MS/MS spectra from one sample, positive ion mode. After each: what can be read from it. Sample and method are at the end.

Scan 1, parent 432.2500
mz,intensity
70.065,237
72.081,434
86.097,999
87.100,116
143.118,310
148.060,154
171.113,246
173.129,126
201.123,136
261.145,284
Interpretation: Low-mass fragments fit 143.118 C7H15N2O+, 86.097 C5H12N+, 72.081 C4H10N+. Ranked ion formulas (unconfirmed): C23H34N3O5+ (score 0.40, explains 93%). Eluted at 1.7 min.

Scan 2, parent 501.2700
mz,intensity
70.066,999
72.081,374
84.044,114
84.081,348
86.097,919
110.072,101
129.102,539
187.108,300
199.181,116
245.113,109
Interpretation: Low-mass fragments fit 86.097 C5H12N+, 72.081 C4H10N+, 70.066 C4H8N+. Eluted at 1.7 min.

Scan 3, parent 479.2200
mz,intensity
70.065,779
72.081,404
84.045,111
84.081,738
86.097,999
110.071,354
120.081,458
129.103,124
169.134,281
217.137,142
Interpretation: Tentative composition C19H32N6NaO7+. Another ion of the same compound would help confirm this. Eluted at 1.7 min.

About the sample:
Sample origin: Mus musculus
Mass spectrometer: Q Exactive
Study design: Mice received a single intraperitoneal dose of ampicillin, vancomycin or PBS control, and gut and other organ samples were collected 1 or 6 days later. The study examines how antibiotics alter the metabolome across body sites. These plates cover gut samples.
Extract: methanol-water (1:1)
Method: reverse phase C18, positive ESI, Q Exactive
Material: duodenum
Study: ABX 3D Mouse Plates 1-16
Keywords: 3DMouse
MassIVE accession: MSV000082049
